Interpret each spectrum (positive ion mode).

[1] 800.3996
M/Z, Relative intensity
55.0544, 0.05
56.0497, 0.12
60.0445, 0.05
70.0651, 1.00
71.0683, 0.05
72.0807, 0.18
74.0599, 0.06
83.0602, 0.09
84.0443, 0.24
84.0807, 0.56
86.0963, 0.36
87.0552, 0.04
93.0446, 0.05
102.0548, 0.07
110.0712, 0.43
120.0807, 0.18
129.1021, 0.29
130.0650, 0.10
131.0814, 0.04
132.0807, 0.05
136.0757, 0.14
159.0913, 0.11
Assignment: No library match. Formula: undetermined. By mass alone: 159.0913 C10H11N2+, 136.0757 C8H10NO+, 132.0807 C9H10N+, 130.0650 C9H8N+, 110.0712 C5H8N3+, 102.0548 C4H8NO2+, 93.0446 C5H5N2+, 86.0963 C5H12N+, 84.0807 C5H10N+, 84.0443 C4H6NO+, 83.0602 C4H7N2+, 74.0599 C3H8NO+, 72.0807 C4H10N+, 70.0651 C4H8N+, 56.0497 C3H6N+, 55.0544 C4H7+. Possible markers: 110.0712 (histidine immonium), 86.0963 (leucine or isoleucine immonium), 84.0807 (lysine or pipecolate immonium). Retention 4.8 min.

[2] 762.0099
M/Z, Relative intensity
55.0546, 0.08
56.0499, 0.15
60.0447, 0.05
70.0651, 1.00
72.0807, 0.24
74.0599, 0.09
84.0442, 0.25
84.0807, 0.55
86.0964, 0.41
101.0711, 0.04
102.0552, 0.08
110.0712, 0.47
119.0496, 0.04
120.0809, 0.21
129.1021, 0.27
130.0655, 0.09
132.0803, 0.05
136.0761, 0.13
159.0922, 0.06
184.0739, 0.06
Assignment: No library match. Formula: undetermined. By mass alone: 136.0761 C8H10NO+, 130.0655 C9H8N+, 110.0712 C5H8N3+, 102.0552 C4H8NO2+, 86.0964 C5H12N+, 84.0807 C5H10N+, 84.0442 C4H6NO+, 74.0599 C3H8NO+, 72.0807 C4H10N+, 70.0651 C4H8N+, 60.0447 C2H6NO+, 56.0499 C3H6N+, 55.0546 C4H7+. Possible markers: 110.0712 (histidine immonium), 84.0807 (lysine or pipecolate immonium), 84.0442 (glutamate or glutamine fragment). Retention 4.8 min.

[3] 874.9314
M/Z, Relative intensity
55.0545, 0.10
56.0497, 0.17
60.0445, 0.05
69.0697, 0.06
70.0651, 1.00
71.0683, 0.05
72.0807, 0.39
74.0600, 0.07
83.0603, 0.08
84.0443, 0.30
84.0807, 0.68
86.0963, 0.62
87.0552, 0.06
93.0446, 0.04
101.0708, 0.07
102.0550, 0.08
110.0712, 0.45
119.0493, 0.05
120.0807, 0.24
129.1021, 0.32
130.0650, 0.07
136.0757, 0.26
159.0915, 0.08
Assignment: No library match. Formula: undetermined. By mass alone: 159.0915 C10H11N2+, 136.0757 C8H10NO+, 130.0650 C9H8N+, 110.0712 C5H8N3+, 102.0550 C4H8NO2+, 101.0708 C4H9N2O+, 87.0552 C3H7N2O+, 86.0963 C5H12N+, 84.0807 C5H10N+, 84.0443 C4H6NO+, 83.0603 C4H7N2+, 74.0600 C3H8NO+, 72.0807 C4H10N+, 70.0651 C4H8N+, 69.0697 C5H9+, 60.0445 C2H6NO+, 56.0497 C3H6N+, 55.0545 C4H7+. Possible markers: 136.0757 (tyrosine immonium), 110.0712 (histidine immonium), 86.0963 (leucine or isoleucine immonium). Retention 4.8 min.

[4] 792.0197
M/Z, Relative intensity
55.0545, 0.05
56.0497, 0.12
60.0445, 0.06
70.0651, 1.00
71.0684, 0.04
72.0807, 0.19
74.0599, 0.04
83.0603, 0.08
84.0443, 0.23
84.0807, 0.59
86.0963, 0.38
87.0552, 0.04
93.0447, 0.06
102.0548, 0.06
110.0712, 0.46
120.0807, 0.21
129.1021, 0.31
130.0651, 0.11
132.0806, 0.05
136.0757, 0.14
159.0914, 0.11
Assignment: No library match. Formula: undetermined. By mass alone: 159.0914 C10H11N2+, 136.0757 C8H10NO+, 130.0651 C9H8N+, 110.0712 C5H8N3+, 102.0548 C4H8NO2+, 93.0447 C5H5N2+, 86.0963 C5H12N+, 84.0807 C5H10N+, 84.0443 C4H6NO+, 83.0603 C4H7N2+, 72.0807 C4H10N+, 70.0651 C4H8N+, 60.0445 C2H6NO+, 56.0497 C3H6N+, 55.0545 C4H7+. Possible markers: 110.0712 (histidine immonium), 86.0963 (leucine or isoleucine immonium), 84.0807 (lysine or pipecolate immonium). Retention 4.8 min.

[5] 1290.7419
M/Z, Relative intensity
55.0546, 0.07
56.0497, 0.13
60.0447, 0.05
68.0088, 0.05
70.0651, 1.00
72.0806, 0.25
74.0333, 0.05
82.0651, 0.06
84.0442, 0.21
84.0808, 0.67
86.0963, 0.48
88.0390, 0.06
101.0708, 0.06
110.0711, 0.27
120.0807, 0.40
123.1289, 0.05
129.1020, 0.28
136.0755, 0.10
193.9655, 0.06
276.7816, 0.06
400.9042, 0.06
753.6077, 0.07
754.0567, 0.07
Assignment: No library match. Formula: undetermined. By mass alone: 136.0755 C8H10NO+, 110.0711 C5H8N3+, 101.0708 C4H9N2O+, 88.0390 C3H6NO2+, 86.0963 C5H12N+, 84.0808 C5H10N+, 84.0442 C4H6NO+, 82.0651 C5H8N+, 72.0806 C4H10N+, 70.0651 C4H8N+, 56.0497 C3H6N+, 55.0546 C4H7+. Possible markers: 110.0711 (histidine immonium), 86.0963 (leucine or isoleucine immonium), 84.0808 (lysine or pipecolate immonium). Retention 4.8 min.

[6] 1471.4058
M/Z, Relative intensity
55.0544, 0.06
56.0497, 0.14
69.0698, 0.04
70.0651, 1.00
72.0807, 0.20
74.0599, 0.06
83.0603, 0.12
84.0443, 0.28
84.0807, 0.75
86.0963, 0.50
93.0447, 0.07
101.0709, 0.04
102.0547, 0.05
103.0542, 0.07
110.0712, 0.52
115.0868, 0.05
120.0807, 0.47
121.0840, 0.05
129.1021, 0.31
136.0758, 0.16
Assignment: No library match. Formula: undetermined. By mass alone: 136.0758 C8H10NO+, 110.0712 C5H8N3+, 103.0542 C8H7+, 93.0447 C5H5N2+, 86.0963 C5H12N+, 84.0807 C5H10N+, 84.0443 C4H6NO+, 83.0603 C4H7N2+, 74.0599 C3H8NO+, 72.0807 C4H10N+, 70.0651 C4H8N+, 56.0497 C3H6N+, 55.0544 C4H7+. Possible markers: 136.0758 (tyrosine immonium), 110.0712 (histidine immonium), 86.0963 (leucine or isoleucine immonium). Retention 4.8 min.

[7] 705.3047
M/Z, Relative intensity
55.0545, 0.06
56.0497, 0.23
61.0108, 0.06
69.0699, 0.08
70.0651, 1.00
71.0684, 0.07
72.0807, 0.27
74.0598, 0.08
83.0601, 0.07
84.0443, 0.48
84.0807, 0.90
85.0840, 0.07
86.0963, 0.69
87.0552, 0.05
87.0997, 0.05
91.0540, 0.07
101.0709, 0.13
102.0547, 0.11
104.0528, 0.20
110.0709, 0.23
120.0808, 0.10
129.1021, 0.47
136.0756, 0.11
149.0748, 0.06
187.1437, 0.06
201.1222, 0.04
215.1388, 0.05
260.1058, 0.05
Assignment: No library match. Formula: undetermined. By mass alone: 136.0756 C8H10NO+, 110.0709 C5H8N3+, 102.0547 C4H8NO2+, 101.0709 C4H9N2O+, 91.0540 C7H7+, 86.0963 C5H12N+, 84.0807 C5H10N+, 84.0443 C4H6NO+, 83.0601 C4H7N2+, 74.0598 C3H8NO+, 72.0807 C4H10N+, 70.0651 C4H8N+, 69.0699 C5H9+, 56.0497 C3H6N+, 55.0545 C4H7+. Possible markers: 110.0709 (histidine immonium), 84.0807 (lysine or pipecolate immonium), 84.0443 (glutamate or glutamine fragment). Retention 4.7 min.

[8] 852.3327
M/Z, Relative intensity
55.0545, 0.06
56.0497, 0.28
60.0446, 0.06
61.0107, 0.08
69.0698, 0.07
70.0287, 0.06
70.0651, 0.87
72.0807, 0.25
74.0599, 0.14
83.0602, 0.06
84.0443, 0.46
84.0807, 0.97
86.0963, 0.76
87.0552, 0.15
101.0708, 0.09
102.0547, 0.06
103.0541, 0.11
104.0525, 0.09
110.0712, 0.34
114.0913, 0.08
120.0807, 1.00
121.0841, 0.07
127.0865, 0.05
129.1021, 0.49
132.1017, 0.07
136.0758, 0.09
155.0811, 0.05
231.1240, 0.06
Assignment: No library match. Formula: undetermined. By mass alone: 155.0811 C7H11N2O2+, 136.0758 C8H10NO+, 132.1017 C6H14NO2+, 127.0865 C6H11N2O+, 114.0913 C6H12NO+, 110.0712 C5H8N3+, 103.0541 C8H7+, 102.0547 C4H8NO2+, 101.0708 C4H9N2O+, 87.0552 C3H7N2O+, 86.0963 C5H12N+, 84.0807 C5H10N+, 84.0443 C4H6NO+, 83.0602 C4H7N2+, 74.0599 C3H8NO+, 72.0807 C4H10N+, 70.0651 C4H8N+, 70.0287 C3H4NO+, 69.0698 C5H9+, 60.0446 C2H6NO+, 56.0497 C3H6N+, 55.0545 C4H7+. Possible markers: 110.0712 (histidine immonium), 86.0963 (leucine or isoleucine immonium), 84.0807 (lysine or pipecolate immonium). Retention 4.6 min.

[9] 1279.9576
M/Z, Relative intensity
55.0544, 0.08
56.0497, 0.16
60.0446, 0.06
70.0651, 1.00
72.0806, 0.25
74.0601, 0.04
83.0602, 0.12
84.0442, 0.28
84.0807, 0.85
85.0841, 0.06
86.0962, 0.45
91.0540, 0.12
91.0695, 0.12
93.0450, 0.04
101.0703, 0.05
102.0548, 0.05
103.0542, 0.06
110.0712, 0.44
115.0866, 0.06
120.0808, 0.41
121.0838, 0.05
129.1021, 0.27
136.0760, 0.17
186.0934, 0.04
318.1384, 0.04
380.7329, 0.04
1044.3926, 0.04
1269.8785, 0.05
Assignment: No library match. Formula: undetermined. By mass alone: 136.0760 C8H10NO+, 115.0866 C5H11N2O+, 110.0712 C5H8N3+, 103.0542 C8H7+, 101.0703 C4H9N2O+, 91.0540 C7H7+, 86.0962 C5H12N+, 84.0807 C5H10N+, 84.0442 C4H6NO+, 83.0602 C4H7N2+, 72.0806 C4H10N+, 70.0651 C4H8N+, 60.0446 C2H6NO+, 56.0497 C3H6N+, 55.0544 C4H7+. Possible markers: 136.0760 (tyrosine immonium), 110.0712 (histidine immonium), 86.0962 (leucine or isoleucine immonium). Retention 4.8 min.

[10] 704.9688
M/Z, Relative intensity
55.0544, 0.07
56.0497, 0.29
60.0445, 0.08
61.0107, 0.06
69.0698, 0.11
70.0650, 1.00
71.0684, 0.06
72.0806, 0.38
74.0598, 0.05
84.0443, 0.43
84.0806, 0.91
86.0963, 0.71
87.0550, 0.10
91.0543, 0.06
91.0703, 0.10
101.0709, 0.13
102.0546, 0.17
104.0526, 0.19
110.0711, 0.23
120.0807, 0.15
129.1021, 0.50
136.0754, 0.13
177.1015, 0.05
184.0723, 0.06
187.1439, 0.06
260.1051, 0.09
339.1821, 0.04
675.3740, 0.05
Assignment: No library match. Formula: undetermined. By mass alone: 136.0754 C8H10NO+, 110.0711 C5H8N3+, 102.0546 C4H8NO2+, 101.0709 C4H9N2O+, 91.0543 C7H7+, 87.0550 C3H7N2O+, 86.0963 C5H12N+, 84.0806 C5H10N+, 84.0443 C4H6NO+, 74.0598 C3H8NO+, 72.0806 C4H10N+, 70.0650 C4H8N+, 69.0698 C5H9+, 60.0445 C2H6NO+, 56.0497 C3H6N+, 55.0544 C4H7+. Possible markers: 110.0711 (histidine immonium), 84.0806 (lysine or pipecolate immonium), 84.0443 (glutamate or glutamine fragment). Retention 4.8 min.

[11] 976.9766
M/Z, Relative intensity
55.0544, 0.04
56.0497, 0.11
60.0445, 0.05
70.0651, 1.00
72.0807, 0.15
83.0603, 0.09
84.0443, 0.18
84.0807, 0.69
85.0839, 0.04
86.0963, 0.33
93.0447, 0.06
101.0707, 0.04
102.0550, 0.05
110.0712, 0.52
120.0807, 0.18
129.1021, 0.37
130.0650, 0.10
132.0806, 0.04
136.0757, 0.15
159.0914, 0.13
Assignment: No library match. Formula: undetermined. By mass alone: 159.0914 C10H11N2+, 136.0757 C8H10NO+, 130.0650 C9H8N+, 110.0712 C5H8N3+, 93.0447 C5H5N2+, 86.0963 C5H12N+, 84.0807 C5H10N+, 84.0443 C4H6NO+, 83.0603 C4H7N2+, 72.0807 C4H10N+, 70.0651 C4H8N+, 56.0497 C3H6N+. Possible markers: 136.0757 (tyrosine immonium), 110.0712 (histidine immonium), 86.0963 (leucine or isoleucine immonium). Retention 4.8 min.

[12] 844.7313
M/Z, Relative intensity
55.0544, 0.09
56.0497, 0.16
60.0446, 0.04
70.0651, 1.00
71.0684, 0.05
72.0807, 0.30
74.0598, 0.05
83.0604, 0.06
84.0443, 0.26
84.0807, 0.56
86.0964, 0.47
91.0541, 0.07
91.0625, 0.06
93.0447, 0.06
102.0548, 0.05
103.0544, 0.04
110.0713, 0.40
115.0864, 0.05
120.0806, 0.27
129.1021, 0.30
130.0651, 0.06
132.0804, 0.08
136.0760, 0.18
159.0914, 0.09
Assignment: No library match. Formula: undetermined. By mass alone: 159.0914 C10H11N2+, 136.0760 C8H10NO+, 132.0804 C9H10N+, 130.0651 C9H8N+, 110.0713 C5H8N3+, 102.0548 C4H8NO2+, 93.0447 C5H5N2+, 91.0541 C7H7+, 86.0964 C5H12N+, 84.0807 C5H10N+, 84.0443 C4H6NO+, 83.0604 C4H7N2+, 74.0598 C3H8NO+, 72.0807 C4H10N+, 70.0651 C4H8N+, 56.0497 C3H6N+, 55.0544 C4H7+. Possible markers: 136.0760 (tyrosine immonium), 110.0713 (histidine immonium), 86.0964 (leucine or isoleucine immonium). Retention 4.8 min.

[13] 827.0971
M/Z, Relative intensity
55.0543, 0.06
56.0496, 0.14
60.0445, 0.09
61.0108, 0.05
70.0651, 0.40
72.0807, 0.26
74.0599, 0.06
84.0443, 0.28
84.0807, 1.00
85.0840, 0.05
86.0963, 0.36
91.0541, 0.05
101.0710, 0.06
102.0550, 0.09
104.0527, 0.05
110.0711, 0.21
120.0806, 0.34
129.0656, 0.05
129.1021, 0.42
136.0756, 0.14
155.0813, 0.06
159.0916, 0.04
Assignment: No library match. Formula: undetermined. By mass alone: 155.0813 C7H11N2O2+, 136.0756 C8H10NO+, 110.0711 C5H8N3+, 102.0550 C4H8NO2+, 101.0710 C4H9N2O+, 86.0963 C5H12N+, 84.0807 C5H10N+, 84.0443 C4H6NO+, 74.0599 C3H8NO+, 72.0807 C4H10N+, 70.0651 C4H8N+, 60.0445 C2H6NO+, 56.0496 C3H6N+, 55.0543 C4H7+. Possible markers: 110.0711 (histidine immonium), 86.0963 (leucine or isoleucine immonium), 84.0807 (lysine or pipecolate immonium). Retention 4.7 min.

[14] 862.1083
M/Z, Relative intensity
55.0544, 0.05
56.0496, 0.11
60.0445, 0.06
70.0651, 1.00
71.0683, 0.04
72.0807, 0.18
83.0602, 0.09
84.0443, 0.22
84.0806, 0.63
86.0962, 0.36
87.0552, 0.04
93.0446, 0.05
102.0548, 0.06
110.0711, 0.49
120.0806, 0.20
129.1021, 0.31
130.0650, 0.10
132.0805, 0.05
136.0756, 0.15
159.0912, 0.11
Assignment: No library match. Formula: undetermined. By mass alone: 159.0912 C10H11N2+, 136.0756 C8H10NO+, 130.0650 C9H8N+, 110.0711 C5H8N3+, 102.0548 C4H8NO2+, 93.0446 C5H5N2+, 86.0962 C5H12N+, 84.0806 C5H10N+, 84.0443 C4H6NO+, 83.0602 C4H7N2+, 72.0807 C4H10N+, 70.0651 C4H8N+, 60.0445 C2H6NO+, 56.0496 C3H6N+. Possible markers: 110.0711 (histidine immonium), 86.0962 (leucine or isoleucine immonium), 84.0806 (lysine or pipecolate immonium). Retention 4.8 min.

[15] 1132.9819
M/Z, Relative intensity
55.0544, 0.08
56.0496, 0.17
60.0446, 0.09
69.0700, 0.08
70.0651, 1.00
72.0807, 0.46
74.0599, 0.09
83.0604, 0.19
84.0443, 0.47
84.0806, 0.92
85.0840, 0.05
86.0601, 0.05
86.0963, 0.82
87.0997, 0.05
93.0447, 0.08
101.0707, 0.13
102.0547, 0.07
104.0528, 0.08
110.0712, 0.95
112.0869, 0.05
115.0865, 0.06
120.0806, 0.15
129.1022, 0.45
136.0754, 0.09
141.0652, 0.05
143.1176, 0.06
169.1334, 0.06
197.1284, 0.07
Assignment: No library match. Formula: undetermined. By mass alone: 169.1334 C9H17N2O+, 143.1176 C7H15N2O+, 136.0754 C8H10NO+, 115.0865 C5H11N2O+, 110.0712 C5H8N3+, 102.0547 C4H8NO2+, 101.0707 C4H9N2O+, 93.0447 C5H5N2+, 86.0963 C5H12N+, 84.0806 C5H10N+, 84.0443 C4H6NO+, 83.0604 C4H7N2+, 74.0599 C3H8NO+, 72.0807 C4H10N+, 70.0651 C4H8N+, 69.0700 C5H9+, 60.0446 C2H6NO+, 56.0496 C3H6N+, 55.0544 C4H7+. Possible markers: 110.0712 (histidine immonium), 86.0963 (leucine or isoleucine immonium), 84.0806 (lysine or pipecolate immonium). Retention 4.8 min.

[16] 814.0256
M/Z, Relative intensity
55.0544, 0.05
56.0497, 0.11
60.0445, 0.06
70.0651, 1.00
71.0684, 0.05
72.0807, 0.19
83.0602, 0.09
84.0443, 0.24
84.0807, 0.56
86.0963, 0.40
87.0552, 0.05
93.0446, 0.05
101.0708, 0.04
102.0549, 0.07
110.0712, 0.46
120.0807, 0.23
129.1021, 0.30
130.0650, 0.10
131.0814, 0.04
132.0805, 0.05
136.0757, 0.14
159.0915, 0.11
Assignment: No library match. Formula: undetermined. By mass alone: 159.0915 C10H11N2+, 136.0757 C8H10NO+, 130.0650 C9H8N+, 110.0712 C5H8N3+, 102.0549 C4H8NO2+, 93.0446 C5H5N2+, 86.0963 C5H12N+, 84.0807 C5H10N+, 84.0443 C4H6NO+, 83.0602 C4H7N2+, 72.0807 C4H10N+, 70.0651 C4H8N+, 60.0445 C2H6NO+, 56.0497 C3H6N+. Possible markers: 110.0712 (histidine immonium), 86.0963 (leucine or isoleucine immonium), 84.0807 (lysine or pipecolate immonium). Retention 4.8 min.

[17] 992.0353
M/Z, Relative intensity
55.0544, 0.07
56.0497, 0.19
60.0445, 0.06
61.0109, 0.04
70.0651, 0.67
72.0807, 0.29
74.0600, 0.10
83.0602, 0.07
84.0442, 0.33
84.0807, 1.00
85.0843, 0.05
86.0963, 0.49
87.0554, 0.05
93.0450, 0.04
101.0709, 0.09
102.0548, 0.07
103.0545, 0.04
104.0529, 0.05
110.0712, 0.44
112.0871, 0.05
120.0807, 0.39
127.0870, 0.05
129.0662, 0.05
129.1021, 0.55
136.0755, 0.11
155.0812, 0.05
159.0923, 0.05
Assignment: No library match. Formula: undetermined. By mass alone: 136.0755 C8H10NO+, 112.0871 C5H10N3+, 110.0712 C5H8N3+, 102.0548 C4H8NO2+, 101.0709 C4H9N2O+, 87.0554 C3H7N2O+, 86.0963 C5H12N+, 84.0807 C5H10N+, 84.0442 C4H6NO+, 83.0602 C4H7N2+, 74.0600 C3H8NO+, 72.0807 C4H10N+, 70.0651 C4H8N+, 60.0445 C2H6NO+, 56.0497 C3H6N+, 55.0544 C4H7+. Possible markers: 110.0712 (histidine immonium), 86.0963 (leucine or isoleucine immonium), 84.0807 (lysine or pipecolate immonium). Retention 4.6 min.

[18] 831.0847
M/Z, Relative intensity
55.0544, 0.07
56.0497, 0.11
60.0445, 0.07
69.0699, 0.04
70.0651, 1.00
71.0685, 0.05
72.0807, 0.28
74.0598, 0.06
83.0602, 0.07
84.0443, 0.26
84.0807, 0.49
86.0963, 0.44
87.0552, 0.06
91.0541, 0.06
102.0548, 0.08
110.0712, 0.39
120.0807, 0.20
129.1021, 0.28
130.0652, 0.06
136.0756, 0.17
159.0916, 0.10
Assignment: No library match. Formula: undetermined. By mass alone: 159.0916 C10H11N2+, 136.0756 C8H10NO+, 130.0652 C9H8N+, 110.0712 C5H8N3+, 102.0548 C4H8NO2+, 91.0541 C7H7+, 87.0552 C3H7N2O+, 86.0963 C5H12N+, 84.0807 C5H10N+, 84.0443 C4H6NO+, 83.0602 C4H7N2+, 74.0598 C3H8NO+, 72.0807 C4H10N+, 70.0651 C4H8N+, 60.0445 C2H6NO+, 56.0497 C3H6N+, 55.0544 C4H7+. Possible markers: 136.0756 (tyrosine immonium), 110.0712 (histidine immonium), 86.0963 (leucine or isoleucine immonium). Retention 4.8 min.

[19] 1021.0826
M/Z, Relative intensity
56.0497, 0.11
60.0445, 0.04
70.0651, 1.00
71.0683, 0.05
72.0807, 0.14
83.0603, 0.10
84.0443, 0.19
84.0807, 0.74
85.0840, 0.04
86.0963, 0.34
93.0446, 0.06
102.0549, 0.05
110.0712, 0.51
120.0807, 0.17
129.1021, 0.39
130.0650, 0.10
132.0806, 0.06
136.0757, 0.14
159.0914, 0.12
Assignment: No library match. Formula: undetermined. By mass alone: 159.0914 C10H11N2+, 136.0757 C8H10NO+, 132.0806 C9H10N+, 130.0650 C9H8N+, 110.0712 C5H8N3+, 102.0549 C4H8NO2+, 93.0446 C5H5N2+, 86.0963 C5H12N+, 84.0807 C5H10N+, 84.0443 C4H6NO+, 83.0603 C4H7N2+, 72.0807 C4H10N+, 70.0651 C4H8N+, 56.0497 C3H6N+. Possible markers: 110.0712 (histidine immonium), 86.0963 (leucine or isoleucine immonium), 84.0807 (lysine or pipecolate immonium). Retention 4.8 min.

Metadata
Species: Mus musculus
Instrument: Q Exactive
Extract: 70% methanol
Material: liver
Dataset: BAAT knockout mouse metabolome
Accession: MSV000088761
